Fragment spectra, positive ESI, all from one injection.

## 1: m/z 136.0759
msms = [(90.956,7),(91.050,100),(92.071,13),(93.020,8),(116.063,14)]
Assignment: Ion formula probably C8H10NO+. Much of the strong signal is not assigned to this ion. tR 40.8 min.

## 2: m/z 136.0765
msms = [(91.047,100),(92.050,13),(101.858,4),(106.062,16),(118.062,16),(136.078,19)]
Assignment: Ion formula probably C8H10NO+. Much of the strong signal is not assigned to this ion. tR 41.5 min.

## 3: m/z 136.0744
msms = [(63.699,16),(91.053,100,"C7H7+ loss of CH3NO"),(92.056,22),(95.466,4),(100.802,9)]
Assignment: The ion is C8H10NO+. This scan alone may not settle the call. tR 41.5 min.

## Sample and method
Organism or sample type: Bacteria (unidentified marine isolate)
Instrument: micrOTOF-Q II
Material: bacterial culture extract
Insecticidal activity class: C
Extract: ethyl acetate
Medium: A1 liquid medium
Method: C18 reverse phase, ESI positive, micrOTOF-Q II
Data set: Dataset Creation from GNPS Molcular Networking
